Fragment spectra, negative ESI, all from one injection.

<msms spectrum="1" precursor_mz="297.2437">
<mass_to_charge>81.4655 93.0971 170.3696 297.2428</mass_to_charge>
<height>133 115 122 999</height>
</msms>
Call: Ion formula probably C18H33O3-. A better scan would help confirm this. RT = 24.0 min CE 25.

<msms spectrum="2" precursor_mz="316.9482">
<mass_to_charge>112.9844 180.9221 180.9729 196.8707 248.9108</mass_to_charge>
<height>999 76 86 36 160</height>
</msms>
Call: Reads as inorganic or metal-containing ion. RT = 23.9 min CE 25.

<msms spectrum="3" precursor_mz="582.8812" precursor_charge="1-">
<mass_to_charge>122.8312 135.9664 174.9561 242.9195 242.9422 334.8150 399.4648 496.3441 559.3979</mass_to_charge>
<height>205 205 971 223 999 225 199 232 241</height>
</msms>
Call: Reads as inorganic or metal-containing ion. RT = 23.9 min CE 25.

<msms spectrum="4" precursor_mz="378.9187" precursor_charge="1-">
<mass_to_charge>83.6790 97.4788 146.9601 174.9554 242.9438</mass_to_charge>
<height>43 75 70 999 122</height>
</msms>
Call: Reads as inorganic or metal-containing ion. RT = 23.9 min CE 25.

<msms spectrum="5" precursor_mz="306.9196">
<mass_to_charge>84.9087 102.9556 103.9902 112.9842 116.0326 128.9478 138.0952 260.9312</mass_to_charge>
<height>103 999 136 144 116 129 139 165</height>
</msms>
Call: Reads as inorganic or metal-containing ion. RT = 23.9 min CE 25.

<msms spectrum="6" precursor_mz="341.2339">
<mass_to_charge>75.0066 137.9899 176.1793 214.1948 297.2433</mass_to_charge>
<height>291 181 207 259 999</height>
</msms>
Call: Ion formula probably C19H33O5-. RT = 23.9 min CE 25.
Fragment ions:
  m/z 297.2433 C18H33O3- (loss of CO2)

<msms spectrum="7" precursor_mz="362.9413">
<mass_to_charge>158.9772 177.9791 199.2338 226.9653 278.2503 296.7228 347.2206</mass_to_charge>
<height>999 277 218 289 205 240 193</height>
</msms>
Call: Reads as inorganic or metal-containing ion. RT = 24.0 min CE 25.

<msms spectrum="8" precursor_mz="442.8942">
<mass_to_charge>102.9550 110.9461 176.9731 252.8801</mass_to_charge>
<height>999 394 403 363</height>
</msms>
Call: Reads as inorganic or metal-containing ion. RT = 23.9 min CE 25.

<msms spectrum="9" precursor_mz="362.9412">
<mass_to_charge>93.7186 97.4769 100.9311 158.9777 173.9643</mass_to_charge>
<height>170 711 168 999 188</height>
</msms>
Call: Reads as inorganic or metal-containing ion. A better scan would help confirm this. RT = 23.8 min CE 25.

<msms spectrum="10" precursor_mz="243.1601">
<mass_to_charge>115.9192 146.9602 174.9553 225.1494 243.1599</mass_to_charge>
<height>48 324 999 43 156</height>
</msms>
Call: Ion formula probably C13H23O4-. Some main peaks are unassigned, so the spectrum may be mixed. The spectrum may be mixed. RT = 23.9 min CE 25.

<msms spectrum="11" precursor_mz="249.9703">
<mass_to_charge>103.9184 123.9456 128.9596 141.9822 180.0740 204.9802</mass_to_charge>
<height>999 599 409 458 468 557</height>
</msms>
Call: Reads as inorganic or metal-containing ion. A better scan would help confirm this. The spectrum may be mixed. RT = 23.8 min CE 25.

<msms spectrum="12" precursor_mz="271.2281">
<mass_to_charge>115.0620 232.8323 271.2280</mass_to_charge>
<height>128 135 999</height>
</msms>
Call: The ion is C16H31O3-. A better scan would help confirm this. RT = 23.9 min CE 25.

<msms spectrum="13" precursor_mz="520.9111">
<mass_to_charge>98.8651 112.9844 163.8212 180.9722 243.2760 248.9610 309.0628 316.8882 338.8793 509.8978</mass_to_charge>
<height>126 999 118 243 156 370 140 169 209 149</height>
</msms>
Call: Reads as inorganic or metal-containing ion. RT = 24.0 min CE 25.

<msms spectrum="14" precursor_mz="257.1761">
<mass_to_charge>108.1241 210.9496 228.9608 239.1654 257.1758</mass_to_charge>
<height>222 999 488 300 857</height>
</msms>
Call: Likely formula C14H26O4 ([M-H]-, ion C14H25O4-). RT = 24.0 min CE 25.

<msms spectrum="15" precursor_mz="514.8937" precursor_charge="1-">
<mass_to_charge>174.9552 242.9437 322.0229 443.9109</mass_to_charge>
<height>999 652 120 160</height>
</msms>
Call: Reads as inorganic or metal-containing ion. RT = 23.9 min CE 25.

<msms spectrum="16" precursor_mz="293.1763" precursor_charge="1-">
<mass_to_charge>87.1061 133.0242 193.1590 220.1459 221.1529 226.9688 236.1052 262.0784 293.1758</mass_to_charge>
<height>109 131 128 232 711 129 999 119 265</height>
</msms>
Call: The ion is C17H25O4-. A better scan would help confirm this. RT = 24.0 min CE 25.
Fragment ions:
  m/z 193.1590 C13H21O- (loss of C4H4O3)
  m/z 220.1459 C14H20O2-•
  m/z 236.1052 C13H16O4-•
  m/z 293.1758 C17H25O4- (precursor)

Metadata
Sample origin: Homo sapiens
Mass spectrometer: Thermo Q Exactive Orbitrap
Sample metadata: a blank or control run
This injection: material: renal cancer cells; medium: DMEM with 10% fetal bovine serum; genotype: control shRNA (shNC); method: negative ion mode; extract: methanol-chloroform lipid extraction; strain: RCC4
Data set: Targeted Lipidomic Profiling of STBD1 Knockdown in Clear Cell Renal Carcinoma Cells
